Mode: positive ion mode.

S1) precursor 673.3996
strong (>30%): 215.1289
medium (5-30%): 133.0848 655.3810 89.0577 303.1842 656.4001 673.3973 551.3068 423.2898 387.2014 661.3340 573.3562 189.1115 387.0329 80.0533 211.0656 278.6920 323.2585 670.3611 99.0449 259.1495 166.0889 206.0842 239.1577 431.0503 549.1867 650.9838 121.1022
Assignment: Ion formula probably C31H61O15+. A better scan would help confirm this. RT 4.0 min.

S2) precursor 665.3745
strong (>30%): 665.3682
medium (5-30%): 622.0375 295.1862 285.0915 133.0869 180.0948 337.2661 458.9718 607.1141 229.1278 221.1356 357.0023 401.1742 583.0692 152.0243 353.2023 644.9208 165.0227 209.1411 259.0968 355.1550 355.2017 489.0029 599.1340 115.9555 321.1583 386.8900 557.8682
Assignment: Ion formula probably C32H57O14+. A better scan would help confirm this. RT 4.2 min.

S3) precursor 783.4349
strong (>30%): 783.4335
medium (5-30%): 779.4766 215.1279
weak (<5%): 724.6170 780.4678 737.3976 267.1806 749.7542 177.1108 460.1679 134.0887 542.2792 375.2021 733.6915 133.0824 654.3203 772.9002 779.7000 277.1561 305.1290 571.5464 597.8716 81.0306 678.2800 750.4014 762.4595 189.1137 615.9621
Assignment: Ion formula probably C35H68NaO17+. Another ion of the same compound would help confirm this. RT 4.0 min.

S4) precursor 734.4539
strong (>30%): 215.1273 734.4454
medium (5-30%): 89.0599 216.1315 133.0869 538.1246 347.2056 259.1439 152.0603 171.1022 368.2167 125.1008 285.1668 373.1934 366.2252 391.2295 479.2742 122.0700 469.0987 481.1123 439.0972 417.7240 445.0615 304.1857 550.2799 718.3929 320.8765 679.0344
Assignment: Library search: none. No confident formula. Small ions: 171.1022 C9H15O3+, 89.0599 C4H9O2+. Often a marker: 89.0599 (polyethylene glycol unit); isomers are possible. RT 4.0 min.

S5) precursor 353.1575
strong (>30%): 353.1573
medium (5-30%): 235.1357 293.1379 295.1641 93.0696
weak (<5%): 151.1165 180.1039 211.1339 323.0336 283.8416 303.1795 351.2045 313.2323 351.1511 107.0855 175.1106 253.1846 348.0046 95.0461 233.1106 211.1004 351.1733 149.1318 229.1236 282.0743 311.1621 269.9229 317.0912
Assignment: Ion formula probably C16H26NaO7+. RT 4.2 min.

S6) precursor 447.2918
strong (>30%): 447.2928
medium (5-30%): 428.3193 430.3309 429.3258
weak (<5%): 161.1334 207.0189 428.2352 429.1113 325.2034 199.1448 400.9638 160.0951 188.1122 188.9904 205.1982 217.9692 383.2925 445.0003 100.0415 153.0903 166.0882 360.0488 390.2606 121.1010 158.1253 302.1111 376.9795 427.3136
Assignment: Ion formula probably C21H44NaO8+. Another ion of the same compound would help confirm this. RT 4.0 min.

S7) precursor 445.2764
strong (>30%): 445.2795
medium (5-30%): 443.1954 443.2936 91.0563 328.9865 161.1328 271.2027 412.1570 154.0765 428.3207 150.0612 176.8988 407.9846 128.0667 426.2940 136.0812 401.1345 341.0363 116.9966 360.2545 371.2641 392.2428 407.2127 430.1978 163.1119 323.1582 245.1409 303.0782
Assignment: Ion formula probably C21H42NaO8+. Another ion of the same compound would help confirm this. RT 4.1 min.

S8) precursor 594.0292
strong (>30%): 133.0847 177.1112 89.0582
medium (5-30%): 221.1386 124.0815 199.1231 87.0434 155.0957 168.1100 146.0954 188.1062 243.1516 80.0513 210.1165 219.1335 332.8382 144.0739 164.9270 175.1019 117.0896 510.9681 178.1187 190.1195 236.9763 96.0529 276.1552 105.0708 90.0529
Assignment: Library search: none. No confident formula. Small ions: 146.0954 C10H12N+, 87.0434 C4H7O2+. RT 3.9 min.

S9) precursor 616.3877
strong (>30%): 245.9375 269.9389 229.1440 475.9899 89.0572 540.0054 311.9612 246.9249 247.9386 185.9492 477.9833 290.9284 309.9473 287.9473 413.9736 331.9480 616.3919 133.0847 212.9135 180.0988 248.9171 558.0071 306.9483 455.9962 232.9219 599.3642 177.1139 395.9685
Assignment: Ion formula probably C28H58NO13+. A better scan would help confirm this. Some main peaks are unassigned, so the spectrum may be mixed. RT 4.1 min.

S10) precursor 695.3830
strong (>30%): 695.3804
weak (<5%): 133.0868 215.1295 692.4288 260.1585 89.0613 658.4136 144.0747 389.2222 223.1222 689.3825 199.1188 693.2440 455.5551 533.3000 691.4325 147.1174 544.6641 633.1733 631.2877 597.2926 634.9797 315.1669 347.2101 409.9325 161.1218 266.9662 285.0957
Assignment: Ion formula probably C31H60NaO15+. Another ion of the same compound would help confirm this. RT 3.9 min.

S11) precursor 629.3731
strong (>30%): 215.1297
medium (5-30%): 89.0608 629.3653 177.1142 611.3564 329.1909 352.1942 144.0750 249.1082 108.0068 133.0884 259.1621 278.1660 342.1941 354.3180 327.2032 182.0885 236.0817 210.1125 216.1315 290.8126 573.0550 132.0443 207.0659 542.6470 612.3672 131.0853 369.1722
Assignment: Ion formula probably C29H57O14+. A better scan would help confirm this. RT 3.9 min.

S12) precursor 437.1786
strong (>30%): 437.1773 [C20H30NaO9+ (precursor)]
medium (5-30%): 377.1601 [C20H25O7+] 235.1352 317.1354 [C16H22NaO5+] 175.1162
weak (<5%): 109.1032 312.1093 378.1614 209.1311 [C16H17+] 202.1146 147.1167 [C11H15+] 125.0165 323.2406 309.0508 329.9599 280.9098 188.1032 108.0827 427.2331 299.1457 [C13H24NaO6+] 157.0981 211.0207 [C7H8NaO6+] 231.0127 [C8H7O8+] 287.1866 379.1543 417.0398 158.1045 197.1328 [C15H17+]
Assignment: Ion formula probably C20H30NaO9+. Estimated probability 0.63. RT 4.2 min.

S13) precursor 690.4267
strong (>30%): 215.1284 [C11H19O4+] 690.4230 [C31H64NO15+ (precursor)]
medium (5-30%): 89.0593 [C4H9O2+] 303.1865 133.0858 [C6H13O3+] 259.1487 [C20H19+] 304.1766 [C14H26NO6+] 656.4185 505.3047 673.3997 [C31H61O15+] 134.0879 655.3976 347.2098 125.0904 221.1385 [C10H21O5+] 216.1321 117.0788 547.0992
weak (<5%): 241.1504 622.0521 640.9395 117.0960 177.1190 241.1110 325.0824 503.3375 526.1990 227.1226
Assignment: Ion formula probably C31H64NO15+. Another ion of the same compound would help confirm this. Estimated probability 0.76. RT 3.9 min.

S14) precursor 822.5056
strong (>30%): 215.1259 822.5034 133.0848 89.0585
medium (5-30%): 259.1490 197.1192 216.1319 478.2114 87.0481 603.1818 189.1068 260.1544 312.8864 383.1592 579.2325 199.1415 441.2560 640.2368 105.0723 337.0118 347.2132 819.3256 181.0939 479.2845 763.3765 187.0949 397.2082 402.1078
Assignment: Composition C37H76NO18+; not identified further. A better scan would help confirm this. RT 4.0 min.

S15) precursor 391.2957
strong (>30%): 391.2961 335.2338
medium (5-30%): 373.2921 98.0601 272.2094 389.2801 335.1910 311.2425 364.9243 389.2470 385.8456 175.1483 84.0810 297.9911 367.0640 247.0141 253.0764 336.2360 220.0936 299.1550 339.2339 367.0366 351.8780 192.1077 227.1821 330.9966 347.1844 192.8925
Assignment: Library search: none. No confident formula. Precursor loses C4H8 to 335.2338. Small ions: 98.0601 C5H8NO+, 84.0810 C5H10N+. Often a marker: 84.0810 (lysine or pipecolate immonium); isomers are possible. RT 4.2 min.

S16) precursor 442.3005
strong (>30%): 143.1056 [C8H15O2+]
medium (5-30%): 425.2699 442.3001 [C20H44NO9+ (precursor)] 439.7353 249.1355 347.2679 177.1097 426.2869 231.0423 286.2410 150.0177 [C7H4NO3+] 175.1287 317.0175 393.9772 440.2401 133.0883 197.1304 231.1685 275.1909 121.0995 396.1484 313.2071 339.2037 269.0941 298.8780 421.2038 99.0462 341.2111
Assignment: [M+NH4]+ of C20H40O9; best candidate, uncertain: CCCCCC(=O)OCCOCCOCCOCCOCCOCCOCCO. A better scan would help confirm this. Estimated probability 0.69. RT 4.2 min.
Chance of each structure for C20H40O9 [M+NH4]+: CCCCCC(=O)OCCOCCOCCOCCOCCOCCOCCO 69%; none of these 31%

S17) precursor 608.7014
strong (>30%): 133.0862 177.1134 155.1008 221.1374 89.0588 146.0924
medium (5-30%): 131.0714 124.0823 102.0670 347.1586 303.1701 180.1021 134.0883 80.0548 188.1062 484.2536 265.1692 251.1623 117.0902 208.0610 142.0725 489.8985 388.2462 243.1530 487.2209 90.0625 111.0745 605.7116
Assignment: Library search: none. No confident formula. Small ions: 133.0862 C6H13O3+, 89.0588 C4H9O2+. Often a marker: 133.0862 (polyethylene glycol unit), 89.0588 (polyethylene glycol unit); isomers are possible. RT 3.9 min.

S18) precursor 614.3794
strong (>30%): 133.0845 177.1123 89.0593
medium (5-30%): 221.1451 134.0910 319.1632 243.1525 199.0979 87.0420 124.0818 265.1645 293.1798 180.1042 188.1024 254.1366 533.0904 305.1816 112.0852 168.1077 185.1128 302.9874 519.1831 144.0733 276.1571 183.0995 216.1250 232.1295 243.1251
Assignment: Ion formula probably C32H57NO8P+. A better scan would help confirm this. RT 3.9 min.

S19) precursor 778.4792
strong (>30%): 215.1269 [C11H19O4+] 778.4802 [C35H72NO17+ (precursor)]
medium (5-30%): 303.1874 259.1526 [C13H23O5+] 305.2015 180.1029 197.1154 144.0445 194.1162 [C11H16NO2+] 260.1604 343.8414 434.7369 713.4054 177.1036 244.1520 435.2022 283.1039 191.1203 239.1528 395.2417 [C22H35O6+] 703.0172 762.4492 [C34H68NO17+] 111.0720 171.1023 [C9H15O3+] 216.1362 389.2337 581.2599 737.2819
Assignment: C35H72NO17+; most likely C35H68O17 as [M+NH4]+. No structure assigned. A better scan would help confirm this. Estimated probability 0.91. RT 4.0 min.
Chance of each structure for C35H68O17 [M+NH4]+: O=C(O)CCCCCCCC(=O)OCCOCCOCCOCCOCCOCCOCCOCCOCCOCCOCCOCCOCCO (in silico) 18%; none of these 82%

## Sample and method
Organism: Homo sapiens
Mass spectrometer: maXis
Study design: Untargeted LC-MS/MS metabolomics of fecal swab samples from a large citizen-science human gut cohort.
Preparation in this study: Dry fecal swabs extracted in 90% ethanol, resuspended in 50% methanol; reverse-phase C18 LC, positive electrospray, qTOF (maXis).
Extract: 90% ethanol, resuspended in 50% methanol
Clinical group: healthy
Material: feces
Study: AmericanGut3K dataset
